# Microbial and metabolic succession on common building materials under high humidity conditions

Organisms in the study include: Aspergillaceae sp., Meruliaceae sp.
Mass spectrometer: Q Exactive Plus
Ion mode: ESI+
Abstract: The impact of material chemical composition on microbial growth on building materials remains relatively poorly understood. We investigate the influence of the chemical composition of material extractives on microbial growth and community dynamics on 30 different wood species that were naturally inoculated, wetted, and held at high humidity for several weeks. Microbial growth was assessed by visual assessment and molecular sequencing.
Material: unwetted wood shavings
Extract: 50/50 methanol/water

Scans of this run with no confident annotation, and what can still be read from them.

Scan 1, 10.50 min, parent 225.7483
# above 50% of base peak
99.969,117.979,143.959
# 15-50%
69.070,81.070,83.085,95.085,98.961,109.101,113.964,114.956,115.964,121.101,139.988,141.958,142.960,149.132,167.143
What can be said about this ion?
Reads as inorganic or metal-containing ion.

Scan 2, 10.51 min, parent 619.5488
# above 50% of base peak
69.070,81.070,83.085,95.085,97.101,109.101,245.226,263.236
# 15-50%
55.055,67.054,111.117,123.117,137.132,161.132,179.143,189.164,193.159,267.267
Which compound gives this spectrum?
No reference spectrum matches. Ranked ion formulas (unconfirmed): C36H75O7+ (100% of fragment height). The first would be C36H74O7 as [M+H]+. If C36H75O7+: main product ions: 245.226 C18H29+, 97.101 C7H13+, 95.085 C7H11+, 81.070 C6H9+.

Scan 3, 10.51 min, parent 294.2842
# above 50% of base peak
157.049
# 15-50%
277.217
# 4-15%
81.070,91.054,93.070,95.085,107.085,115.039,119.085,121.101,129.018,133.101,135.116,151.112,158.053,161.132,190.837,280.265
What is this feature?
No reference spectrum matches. No confident formula. By mass alone: 93.070 C7H9+, 91.054 C7H7+, 81.070 C6H9+.

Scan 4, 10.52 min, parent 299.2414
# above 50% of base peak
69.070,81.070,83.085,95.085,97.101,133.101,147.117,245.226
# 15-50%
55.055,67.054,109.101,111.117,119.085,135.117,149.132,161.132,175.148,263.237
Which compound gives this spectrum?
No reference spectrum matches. No confident formula. By mass alone: 97.101 C7H13+, 95.085 C7H11+, 83.085 C6H11+, 81.070 C6H9+, 69.070 C5H9+.

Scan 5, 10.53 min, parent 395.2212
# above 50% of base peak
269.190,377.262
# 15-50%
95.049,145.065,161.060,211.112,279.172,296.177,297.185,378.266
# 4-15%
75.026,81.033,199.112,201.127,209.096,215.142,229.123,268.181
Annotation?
Ion formula probably C25H31O4+.

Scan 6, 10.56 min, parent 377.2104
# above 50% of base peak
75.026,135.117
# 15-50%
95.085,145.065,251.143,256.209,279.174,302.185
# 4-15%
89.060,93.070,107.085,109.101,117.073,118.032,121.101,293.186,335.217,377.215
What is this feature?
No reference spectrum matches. No confident formula. By mass alone: 135.117 C10H15+, 121.101 C9H13+, 109.101 C8H13+, 107.085 C8H11+, 95.085 C7H11+.

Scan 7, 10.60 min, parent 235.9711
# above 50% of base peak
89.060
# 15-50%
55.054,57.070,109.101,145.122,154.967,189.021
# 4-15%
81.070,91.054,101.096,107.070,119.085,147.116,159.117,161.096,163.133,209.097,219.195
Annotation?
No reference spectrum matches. No confident formula.

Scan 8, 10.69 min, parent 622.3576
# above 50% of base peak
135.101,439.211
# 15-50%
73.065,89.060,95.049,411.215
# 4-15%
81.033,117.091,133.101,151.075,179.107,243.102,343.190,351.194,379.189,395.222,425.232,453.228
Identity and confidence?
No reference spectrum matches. No confident formula. By mass alone: 135.101 C6H15O3+, 117.091 C6H13O2+, 95.049 C6H7O+, 89.060 C4H9O2+, 73.065 C4H9O+. Often a marker: 89.060 (polyethylene glycol unit); isomers are possible.

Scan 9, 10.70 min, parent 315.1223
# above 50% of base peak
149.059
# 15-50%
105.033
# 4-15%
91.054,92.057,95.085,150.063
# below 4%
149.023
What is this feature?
Fragments: 149.059 C9H9O2+, 105.033 C7H5O+. Likely Diethylene glycol dibenzoate, O=C(OCCOCCOC(=O)c1ccccc1)c1ccccc1 (C18H18O5, [M+H]+).
Candidates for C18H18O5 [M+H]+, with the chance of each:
  Diethylene glycol dibenzoate, O=C(OCCOCCOC(=O)c1ccccc1)c1ccccc1 (0.82)
  not listed (0.18)

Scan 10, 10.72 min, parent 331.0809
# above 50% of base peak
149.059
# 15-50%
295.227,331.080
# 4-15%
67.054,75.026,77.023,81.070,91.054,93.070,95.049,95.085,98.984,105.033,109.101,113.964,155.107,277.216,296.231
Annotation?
Ion formula probably C17H15O7+.

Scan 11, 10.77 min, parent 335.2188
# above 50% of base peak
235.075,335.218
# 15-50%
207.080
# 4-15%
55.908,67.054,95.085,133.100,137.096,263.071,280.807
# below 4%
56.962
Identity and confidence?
Composition C18H32NaO4+; not identified further. This ion alone may not settle the call. Much of the strong signal is not assigned to this ion.

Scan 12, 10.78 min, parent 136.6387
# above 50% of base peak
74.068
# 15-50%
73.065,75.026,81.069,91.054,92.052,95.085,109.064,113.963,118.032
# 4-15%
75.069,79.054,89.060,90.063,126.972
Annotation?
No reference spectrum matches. No confident formula.

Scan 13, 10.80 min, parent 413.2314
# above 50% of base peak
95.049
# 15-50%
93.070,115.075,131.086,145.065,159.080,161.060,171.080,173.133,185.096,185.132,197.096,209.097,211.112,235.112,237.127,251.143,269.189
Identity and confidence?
Ion formula probably C25H33O5+.

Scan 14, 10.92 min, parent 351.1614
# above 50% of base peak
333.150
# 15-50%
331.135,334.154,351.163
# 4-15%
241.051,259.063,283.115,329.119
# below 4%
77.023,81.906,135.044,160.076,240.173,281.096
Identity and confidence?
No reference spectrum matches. No confident formula. Losses from the precursor: H2O to 333.150.

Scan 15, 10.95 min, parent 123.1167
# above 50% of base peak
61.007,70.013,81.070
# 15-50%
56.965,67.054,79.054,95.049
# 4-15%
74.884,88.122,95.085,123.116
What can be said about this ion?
Composition C9H15+; not identified further. A better scan would help confirm this.

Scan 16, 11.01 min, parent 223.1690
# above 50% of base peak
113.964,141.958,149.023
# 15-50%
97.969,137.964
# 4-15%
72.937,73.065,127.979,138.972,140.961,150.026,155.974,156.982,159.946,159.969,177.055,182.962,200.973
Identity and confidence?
Ion formula probably C14H23O2+. This spectrum alone may not be enough to confirm it. Much of the strong signal is not assigned to this ion.

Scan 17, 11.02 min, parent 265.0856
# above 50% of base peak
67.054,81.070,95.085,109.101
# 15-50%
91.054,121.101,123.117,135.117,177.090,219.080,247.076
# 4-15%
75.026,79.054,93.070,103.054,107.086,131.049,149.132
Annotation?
Ion formula probably C17H13O3+.

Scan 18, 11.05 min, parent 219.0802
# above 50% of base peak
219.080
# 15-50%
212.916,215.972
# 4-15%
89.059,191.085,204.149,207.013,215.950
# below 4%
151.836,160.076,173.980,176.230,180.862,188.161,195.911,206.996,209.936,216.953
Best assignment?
Composition C16H11O+; not identified further. This ion alone may not settle the call.

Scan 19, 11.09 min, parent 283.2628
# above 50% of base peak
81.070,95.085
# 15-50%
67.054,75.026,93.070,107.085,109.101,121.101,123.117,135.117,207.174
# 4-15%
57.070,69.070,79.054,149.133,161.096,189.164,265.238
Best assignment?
Likely formula C18H34O2 ([M+H]+, ion C18H35O2+).

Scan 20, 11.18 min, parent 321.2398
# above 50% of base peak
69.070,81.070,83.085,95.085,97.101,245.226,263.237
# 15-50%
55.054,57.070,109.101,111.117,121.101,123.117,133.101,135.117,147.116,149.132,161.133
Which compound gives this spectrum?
Ion formula probably C18H34NaO3+. This ion alone may not settle the call.

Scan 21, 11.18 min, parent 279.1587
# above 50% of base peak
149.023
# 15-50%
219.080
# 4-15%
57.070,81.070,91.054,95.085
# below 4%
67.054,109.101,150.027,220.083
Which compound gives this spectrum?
[M+H]+ of C16H22O4; a weak lead is Dibutyl phthalate, CCCCOC(=O)c1ccccc1C(=O)OCCCC or something close to it.
Candidates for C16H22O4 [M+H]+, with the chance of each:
  Dibutyl phthalate, CCCCOC(=O)c1ccccc1C(=O)OCCCC (0.65)
  Diisobutyl phthalate, CC(C)COC(=O)c1ccccc1C(=O)OCC(C)C (0.08)
  not listed (0.27)

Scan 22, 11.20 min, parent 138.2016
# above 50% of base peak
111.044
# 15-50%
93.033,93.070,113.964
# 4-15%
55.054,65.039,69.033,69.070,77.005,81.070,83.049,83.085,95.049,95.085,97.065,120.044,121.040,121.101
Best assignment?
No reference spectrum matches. No confident formula.

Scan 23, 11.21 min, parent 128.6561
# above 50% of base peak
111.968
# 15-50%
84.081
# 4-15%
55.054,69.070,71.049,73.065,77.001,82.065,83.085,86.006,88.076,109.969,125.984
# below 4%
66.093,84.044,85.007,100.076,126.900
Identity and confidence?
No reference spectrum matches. No confident formula.

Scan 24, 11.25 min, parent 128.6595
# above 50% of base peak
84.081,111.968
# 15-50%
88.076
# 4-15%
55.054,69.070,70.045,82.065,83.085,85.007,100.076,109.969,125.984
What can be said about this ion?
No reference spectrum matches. No confident formula.

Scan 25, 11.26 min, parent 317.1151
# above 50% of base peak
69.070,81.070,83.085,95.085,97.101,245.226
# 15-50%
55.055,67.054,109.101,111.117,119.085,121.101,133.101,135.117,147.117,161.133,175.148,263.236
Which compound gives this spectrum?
Ion formula probably C16H22KO4+.
